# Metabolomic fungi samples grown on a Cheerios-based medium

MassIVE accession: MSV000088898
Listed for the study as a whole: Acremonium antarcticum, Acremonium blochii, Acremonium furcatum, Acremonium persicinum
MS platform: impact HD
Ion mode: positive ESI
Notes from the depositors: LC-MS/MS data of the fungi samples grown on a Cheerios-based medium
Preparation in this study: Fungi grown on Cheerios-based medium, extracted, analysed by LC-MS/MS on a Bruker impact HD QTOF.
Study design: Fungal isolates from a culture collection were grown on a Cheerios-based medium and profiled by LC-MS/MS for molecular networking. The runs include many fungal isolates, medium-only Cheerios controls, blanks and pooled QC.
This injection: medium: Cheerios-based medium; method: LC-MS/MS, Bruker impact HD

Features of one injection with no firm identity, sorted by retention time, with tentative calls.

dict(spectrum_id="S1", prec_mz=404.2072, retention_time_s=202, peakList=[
    (191.0566, 4),
    (230.0803, 4, "C13H12NO3+"),
    (242.0813, 3),
    (244.0962, 2),
    (245.1774, 23, "C16H23NO+•"),
    (246.1802, 4),
    (256.0967, 4, "C15H14NO3+"),
    (270.1123, 2),
    (272.0916, 3),
    (272.1273, 3),
    (273.1721, 4),
    (277.1671, 9, "C16H23NO3+•"),
    (300.1233, 3),
    (300.1590, 7, "C18H22NO3+"),
    (301.1665, 3),
    (302.1741, 8, "C18H24NO3+"),
    (315.1473, 3),
    (316.1901, 3, "C19H26NO3+"),
    (317.1981, 2),
    (328.1905, 30, "C20H26NO3+"),
    (329.1937, 7),
    (344.1856, 82, "C20H26NO4+"),
    (345.1893, 20),
    (346.1912, 3),
    (372.1805, 27, "C21H26NO5+"),
    (373.1837, 6),
    (386.1967, 8),
    (404.2073, 100, "precursor")
])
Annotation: Best ion formula, uncertain: C22H30NO6+.

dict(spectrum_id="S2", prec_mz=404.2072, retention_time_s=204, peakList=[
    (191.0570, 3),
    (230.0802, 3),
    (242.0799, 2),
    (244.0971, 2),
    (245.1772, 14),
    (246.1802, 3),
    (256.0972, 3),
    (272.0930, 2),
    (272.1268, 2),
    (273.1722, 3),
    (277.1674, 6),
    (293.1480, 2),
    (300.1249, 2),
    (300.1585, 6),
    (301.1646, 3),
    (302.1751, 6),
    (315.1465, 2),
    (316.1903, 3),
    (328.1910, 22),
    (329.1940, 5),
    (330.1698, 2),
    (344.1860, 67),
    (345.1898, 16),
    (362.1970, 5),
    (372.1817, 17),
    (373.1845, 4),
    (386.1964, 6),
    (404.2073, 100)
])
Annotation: Best ion formula, uncertain: C22H30NO6+.

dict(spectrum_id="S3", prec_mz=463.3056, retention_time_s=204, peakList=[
    (113.0609, 7),
    (123.0803, 9, "C8H11O+"),
    (133.1007, 17, "C10H13+"),
    (136.0611, 15),
    (143.0838, 7),
    (145.1009, 12, "C11H13+"),
    (149.0960, 18, "C10H13O+"),
    (159.0800, 7, "C11H11O+"),
    (161.0950, 10, "C11H13O+"),
    (193.1004, 8, "C15H13+"),
    (207.1166, 13, "C16H15+"),
    (209.1337, 8),
    (234.1392, 8),
    (239.1775, 9, "C18H23+"),
    (249.1638, 53, "C19H21+"),
    (250.1669, 14),
    (265.1589, 13),
    (267.1746, 94),
    (268.1785, 23),
    (269.1851, 7),
    (283.1697, 15),
    (285.1847, 100, "C19H25O2+"),
    (286.1893, 26),
    (301.1802, 23),
    (302.1848, 8),
    (303.1948, 46, "C19H27O3+"),
    (304.2009, 8),
    (445.2940, 18, "C27H41O5+")
])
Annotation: Likely formula C27H42O6 ([M+H]+, ion C27H43O6+).

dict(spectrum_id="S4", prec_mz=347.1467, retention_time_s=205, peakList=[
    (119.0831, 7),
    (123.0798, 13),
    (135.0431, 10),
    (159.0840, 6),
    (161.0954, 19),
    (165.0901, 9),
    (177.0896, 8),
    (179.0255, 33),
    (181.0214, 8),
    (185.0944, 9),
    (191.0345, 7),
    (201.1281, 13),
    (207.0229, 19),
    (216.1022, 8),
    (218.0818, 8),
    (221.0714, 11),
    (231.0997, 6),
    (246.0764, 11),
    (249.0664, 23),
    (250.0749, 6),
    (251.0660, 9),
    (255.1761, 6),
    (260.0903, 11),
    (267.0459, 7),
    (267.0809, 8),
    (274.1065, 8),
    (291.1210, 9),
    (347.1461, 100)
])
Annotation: Best ion formula, uncertain: C17H24NaO6+.

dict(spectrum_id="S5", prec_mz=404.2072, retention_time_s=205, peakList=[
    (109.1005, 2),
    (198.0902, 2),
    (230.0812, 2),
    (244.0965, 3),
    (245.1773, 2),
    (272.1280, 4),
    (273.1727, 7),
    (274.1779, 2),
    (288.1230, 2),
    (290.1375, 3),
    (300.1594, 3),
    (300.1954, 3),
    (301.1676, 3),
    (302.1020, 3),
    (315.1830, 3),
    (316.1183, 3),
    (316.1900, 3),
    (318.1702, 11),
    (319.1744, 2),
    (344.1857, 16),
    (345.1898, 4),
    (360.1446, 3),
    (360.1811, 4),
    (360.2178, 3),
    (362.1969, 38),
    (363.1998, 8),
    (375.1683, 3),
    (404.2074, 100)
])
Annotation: Neutral losses: C2H4O2 to 344.1857. Fragments with one fitting formula: 109.1005 C8H13+.

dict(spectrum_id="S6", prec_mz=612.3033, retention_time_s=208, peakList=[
    (112.0754, 28, "C6H10NO+"),
    (130.0861, 11, "C6H12NO2+"),
    (140.0702, 88, "C7H10NO2+"),
    (141.1017, 32, "C7H13N2O+"),
    (169.0967, 92, "C8H13N2O2+"),
    (170.1002, 9),
    (176.0706, 10, "C10H10NO2+"),
    (181.1328, 23, "C10H17N2O+"),
    (204.0648, 22, "C11H10NO3+"),
    (209.1282, 46, "C11H17N2O2+"),
    (227.1402, 16, "C14H17N3+•"),
    (229.0974, 36),
    (241.1550, 39),
    (247.1075, 35, "C13H15N2O3+"),
    (252.1714, 9),
    (257.0920, 15, "C14H13N2O3+"),
    (275.1031, 88, "C17H13N3O+•"),
    (276.1064, 10),
    (280.1656, 100),
    (281.1676, 20),
    (293.1130, 11, "C14H17N2O5+"),
    (338.2067, 15, "C17H28N3O4+"),
    (372.1558, 32),
    (390.1672, 17),
    (409.2440, 9, "C20H33N4O5+"),
    (483.2261, 13, "C30H31N2O4+"),
    (501.2340, 23),
    (612.3036, 11, "precursor")
])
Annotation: Best ion formula, uncertain: C31H42N5O8+.

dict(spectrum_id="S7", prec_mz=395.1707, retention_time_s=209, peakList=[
    (93.0693, 21, "C7H9+"),
    (121.1007, 15, "C9H13+"),
    (143.0836, 14),
    (145.1017, 35),
    (155.0853, 13, "C12H11+"),
    (157.0991, 22),
    (159.1164, 29, "C12H15+"),
    (161.0953, 13, "C11H13O+"),
    (163.1125, 26),
    (173.0948, 14, "C12H13O+"),
    (183.1161, 23, "C14H15+"),
    (185.1324, 31, "C14H17+"),
    (187.1105, 13, "C13H15O+"),
    (191.1060, 18, "C12H15O2+"),
    (201.1262, 17, "C14H17O+"),
    (205.1231, 17),
    (211.1109, 29, "C15H15O+"),
    (213.1265, 28, "C15H17O+"),
    (215.1073, 14),
    (229.1219, 56, "C15H17O2+"),
    (239.1087, 27),
    (241.1208, 19, "C16H17O2+"),
    (257.1179, 100),
    (258.1189, 13),
    (267.1030, 13),
    (285.1149, 15),
    (290.1794, 17),
    (305.2025, 26)
])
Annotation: Likely formula C20H26O8 ([M+H]+, ion C20H27O8+).
Possible structures for C20H26O8 [M+H]+ (probability): C=C1CC2OC(=O)C(C)C2C(CC(=O)O)(C(=O)OC)C1CCC(C)=CC(=O)O, p=0.12; pseudolaric acid B3, COC(=O)C1=CCC23CCC(C(C)(CCC(=O)O)OC2=O)C3(OC(C)=O)CC1, p=0.11; not listed, p=0.77

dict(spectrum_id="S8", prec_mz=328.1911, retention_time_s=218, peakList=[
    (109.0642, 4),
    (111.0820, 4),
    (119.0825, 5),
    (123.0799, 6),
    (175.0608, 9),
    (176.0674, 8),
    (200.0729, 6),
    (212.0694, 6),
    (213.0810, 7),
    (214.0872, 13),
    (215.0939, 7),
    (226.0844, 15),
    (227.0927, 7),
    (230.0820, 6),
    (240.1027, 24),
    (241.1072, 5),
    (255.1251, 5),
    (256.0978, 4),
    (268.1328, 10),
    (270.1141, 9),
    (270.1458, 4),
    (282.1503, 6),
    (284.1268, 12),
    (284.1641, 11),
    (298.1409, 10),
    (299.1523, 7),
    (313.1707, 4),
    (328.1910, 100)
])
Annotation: Fragments with one fitting formula: 123.0799 C8H11O+, 109.0642 C7H9O+.

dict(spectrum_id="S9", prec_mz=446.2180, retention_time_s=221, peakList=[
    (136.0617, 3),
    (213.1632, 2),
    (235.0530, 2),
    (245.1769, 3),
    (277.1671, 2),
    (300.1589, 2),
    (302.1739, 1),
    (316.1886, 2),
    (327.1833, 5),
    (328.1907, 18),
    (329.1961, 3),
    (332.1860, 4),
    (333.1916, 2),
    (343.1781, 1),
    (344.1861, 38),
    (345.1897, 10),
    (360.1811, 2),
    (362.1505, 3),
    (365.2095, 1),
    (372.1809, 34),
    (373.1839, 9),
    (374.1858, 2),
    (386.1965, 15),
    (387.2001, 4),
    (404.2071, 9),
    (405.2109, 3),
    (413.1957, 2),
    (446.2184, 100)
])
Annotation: Neutral losses: C2H2O to 404.2071, C2H4O2 to 386.1965.

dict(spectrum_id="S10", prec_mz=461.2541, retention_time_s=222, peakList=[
    (119.0851, 28, "C9H11+"),
    (145.1009, 17, "C11H13+"),
    (151.0385, 20, "C8H7O3+"),
    (153.0543, 9, "C8H9O3+"),
    (157.1019, 14),
    (159.1165, 15, "C12H15+"),
    (171.1158, 14, "C13H15+"),
    (173.1324, 44, "C13H17+"),
    (175.1480, 8, "C13H19+"),
    (179.0702, 20, "C10H11O3+"),
    (185.1321, 9, "C14H17+"),
    (187.1482, 14, "C14H19+"),
    (193.0849, 9, "C11H13O3+"),
    (211.1482, 11, "C16H19+"),
    (213.1638, 100, "C16H21+"),
    (214.1677, 21),
    (215.1790, 24, "C16H23+"),
    (271.1328, 15, "C17H19O3+"),
    (337.2173, 27),
    (347.2005, 11, "C24H27O2+"),
    (365.2116, 76),
    (366.2155, 21),
    (367.2263, 10, "C24H31O3+"),
    (383.2224, 18),
    (393.2068, 11),
    (397.2380, 9),
    (411.2180, 48),
    (412.2208, 13)
])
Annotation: Best ion formula, uncertain: C26H37O7+. This scan alone may not settle the call.

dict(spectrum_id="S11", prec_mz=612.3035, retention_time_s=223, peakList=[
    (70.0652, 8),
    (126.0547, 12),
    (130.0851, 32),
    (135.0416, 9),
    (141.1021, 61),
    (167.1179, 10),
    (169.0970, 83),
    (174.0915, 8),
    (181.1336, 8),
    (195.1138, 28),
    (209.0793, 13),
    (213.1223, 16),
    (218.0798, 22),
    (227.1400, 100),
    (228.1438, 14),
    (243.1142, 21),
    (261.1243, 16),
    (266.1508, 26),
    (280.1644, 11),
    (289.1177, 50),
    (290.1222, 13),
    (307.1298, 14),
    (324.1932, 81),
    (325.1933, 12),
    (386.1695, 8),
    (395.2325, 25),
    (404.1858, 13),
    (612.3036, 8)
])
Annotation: Fragments with one fitting formula: 167.1179 C9H15N2O+, 141.1021 C7H13N2O+, 126.0547 C6H8NO2+, 70.0652 C4H8N+.

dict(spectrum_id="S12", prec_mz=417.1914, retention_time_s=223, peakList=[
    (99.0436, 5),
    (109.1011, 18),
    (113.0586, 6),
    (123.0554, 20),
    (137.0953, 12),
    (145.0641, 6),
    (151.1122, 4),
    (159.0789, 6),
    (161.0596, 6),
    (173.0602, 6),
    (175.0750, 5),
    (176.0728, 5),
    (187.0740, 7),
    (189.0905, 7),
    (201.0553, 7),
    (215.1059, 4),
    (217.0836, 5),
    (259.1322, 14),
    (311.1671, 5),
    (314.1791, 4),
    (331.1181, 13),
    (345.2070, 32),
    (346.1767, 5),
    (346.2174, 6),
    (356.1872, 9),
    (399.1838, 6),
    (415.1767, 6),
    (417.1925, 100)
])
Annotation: Formula candidates: C21H26FN4O4+ (score 0.54, explains 92%); C24H25N4O3+ (score 0.46, explains 84%). The first would be C21H25FN4O4 as [M+H]+. If C21H26FN4O4+: main product ions: 345.2070 C19H26FN4O+, 331.1181 C16H16FN4O3+, 215.1059 C14H15O2+, 187.0740 C12H11O2+, 173.0602 C8H10FO3+, 151.1122 C7H16FO2+, 145.0641 C10H9O+, 137.0953 C9H13O+, 113.0586 C6H9O2+, 109.1011 C8H13+, 99.0436 C5H7O2+.

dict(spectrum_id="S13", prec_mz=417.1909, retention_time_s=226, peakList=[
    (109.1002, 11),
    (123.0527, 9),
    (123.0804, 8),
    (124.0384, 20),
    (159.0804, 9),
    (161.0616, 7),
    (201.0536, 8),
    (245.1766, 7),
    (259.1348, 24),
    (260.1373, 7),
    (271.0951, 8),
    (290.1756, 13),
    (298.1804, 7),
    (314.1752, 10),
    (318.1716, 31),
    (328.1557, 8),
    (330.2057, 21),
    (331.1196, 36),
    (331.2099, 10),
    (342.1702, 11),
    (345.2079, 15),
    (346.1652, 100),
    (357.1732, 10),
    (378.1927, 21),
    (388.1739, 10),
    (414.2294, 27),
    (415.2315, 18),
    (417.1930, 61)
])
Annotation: Fragments with one fitting formula: 123.0804 C8H11O+, 109.1002 C8H13+.

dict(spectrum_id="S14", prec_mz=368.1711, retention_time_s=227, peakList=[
    (81.0334, 40, "C5H5O+"),
    (81.0686, 4),
    (93.0694, 7, "C7H9+"),
    (95.0493, 8, "C6H7O+"),
    (95.0853, 61, "C7H11+"),
    (96.0879, 6),
    (105.0685, 4, "C8H9+"),
    (107.0871, 5),
    (121.0651, 3),
    (123.0798, 100, "C8H11O+"),
    (124.0821, 9),
    (125.0590, 3),
    (125.0931, 3),
    (149.0956, 4, "C10H13O+"),
    (151.0773, 4),
    (151.1153, 3),
    (164.0725, 3),
    (165.0521, 3),
    (185.0350, 4),
    (200.0916, 11, "C9H14NO4+"),
    (210.0752, 3),
    (227.1060, 3),
    (235.1342, 3),
    (246.0974, 4),
    (255.1129, 3),
    (256.1048, 3),
    (307.1098, 4),
    (324.1446, 3)
])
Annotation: Best ion formula, uncertain: C18H26NO7+.

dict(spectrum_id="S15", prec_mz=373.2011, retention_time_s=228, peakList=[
    (131.0843, 3),
    (145.0649, 5, "C10H9O+"),
    (145.0997, 3),
    (159.0796, 8, "C11H11O+"),
    (161.0949, 2),
    (173.0959, 4, "C12H13O+"),
    (183.0774, 4),
    (187.0754, 3),
    (201.0908, 18, "C13H13O2+"),
    (202.0980, 16, "C13H14O2+•"),
    (203.1026, 3),
    (215.1078, 5),
    (216.1130, 7),
    (217.1204, 4, "C14H17O2+"),
    (230.0938, 10),
    (231.0991, 3),
    (241.1236, 5),
    (244.1099, 5),
    (245.1173, 21, "C15H17O3+"),
    (246.1223, 4),
    (258.1242, 3),
    (259.1326, 100, "C16H19O3+"),
    (260.1366, 17),
    (283.1682, 3),
    (287.1280, 7),
    (313.1793, 6, "C20H25O3+"),
    (327.1960, 24),
    (328.2001, 6)
])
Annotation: Likely formula C22H28O5 ([M+H]+, ion C22H29O5+).

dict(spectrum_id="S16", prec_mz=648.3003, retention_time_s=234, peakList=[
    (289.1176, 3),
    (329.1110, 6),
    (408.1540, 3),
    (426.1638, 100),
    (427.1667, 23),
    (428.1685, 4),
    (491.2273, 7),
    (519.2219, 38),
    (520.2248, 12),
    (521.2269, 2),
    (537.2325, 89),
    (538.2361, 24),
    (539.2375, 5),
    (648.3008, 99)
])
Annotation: Likely formula C32H43N5O8 ([M+Na]+, ion C32H43N5NaO8+). This ion alone may not settle the call.

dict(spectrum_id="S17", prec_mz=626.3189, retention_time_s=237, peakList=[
    (112.0754, 20, "C6H10NO+"),
    (135.0434, 23, "C8H7O2+"),
    (140.0703, 66, "C7H10NO2+"),
    (141.1015, 28, "C7H13N2O+"),
    (169.0969, 100, "C8H13N2O2+"),
    (170.0993, 13),
    (179.1166, 29, "C10H15N2O+"),
    (181.1332, 13, "C10H17N2O+"),
    (190.0861, 14, "C11H12NO2+"),
    (207.1127, 15, "C11H15N2O2+"),
    (209.1279, 37, "C11H17N2O2+"),
    (218.0813, 25, "C12H12NO3+"),
    (227.1398, 10),
    (241.1558, 27, "C15H19N3+•"),
    (243.1136, 24),
    (252.1703, 8, "C13H22N3O2+"),
    (261.1229, 27, "C14H17N2O3+"),
    (271.1087, 13, "C18H13N3+•"),
    (280.1660, 99),
    (281.1689, 24),
    (289.1184, 67, "C15H17N2O4+"),
    (290.1216, 10),
    (307.1268, 9, "C15H19N2O5+"),
    (338.2072, 10),
    (386.1731, 24, "C25H24NO3+"),
    (404.1838, 8, "C25H26NO4+"),
    (497.2408, 16, "C31H33N2O4+"),
    (515.2520, 15, "C31H35N2O5+")
])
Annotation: Likely formula C32H43N5O8 ([M+H]+, ion C32H44N5O8+). Class: Peptidomimetics.

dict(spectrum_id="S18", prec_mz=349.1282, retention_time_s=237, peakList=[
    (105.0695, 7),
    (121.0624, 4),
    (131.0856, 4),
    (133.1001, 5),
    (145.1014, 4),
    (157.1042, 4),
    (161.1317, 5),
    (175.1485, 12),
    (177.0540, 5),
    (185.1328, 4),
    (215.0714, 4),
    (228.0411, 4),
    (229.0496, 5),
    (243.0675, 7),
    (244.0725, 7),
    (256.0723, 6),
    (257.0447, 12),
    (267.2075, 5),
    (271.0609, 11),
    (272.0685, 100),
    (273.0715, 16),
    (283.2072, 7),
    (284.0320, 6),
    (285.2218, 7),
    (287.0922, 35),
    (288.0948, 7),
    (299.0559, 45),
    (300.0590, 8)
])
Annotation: The ion is C18H21O7+. This scan alone may not settle the call.

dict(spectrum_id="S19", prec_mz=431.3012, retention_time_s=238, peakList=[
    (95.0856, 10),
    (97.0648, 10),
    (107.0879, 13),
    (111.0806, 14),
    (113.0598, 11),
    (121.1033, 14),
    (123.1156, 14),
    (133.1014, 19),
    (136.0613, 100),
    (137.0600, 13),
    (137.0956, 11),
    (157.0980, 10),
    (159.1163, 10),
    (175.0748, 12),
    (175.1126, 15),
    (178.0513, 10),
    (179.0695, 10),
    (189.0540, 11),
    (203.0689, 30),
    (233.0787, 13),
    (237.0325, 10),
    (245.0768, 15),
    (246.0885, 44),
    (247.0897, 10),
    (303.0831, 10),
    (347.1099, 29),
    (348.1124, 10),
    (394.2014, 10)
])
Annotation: Fragments with one fitting formula: 159.1163 C12H15+, 137.0956 C9H13O+, 136.0613 C5H6N5+, 133.1014 C10H13+, 123.1156 C9H15+, 113.0598 C6H9O2+, 111.0806 C7H11O+, 97.0648 C6H9O+, 95.0856 C7H11+. Commonly read as 136.0613 (protonated adenine), though other structures fit.
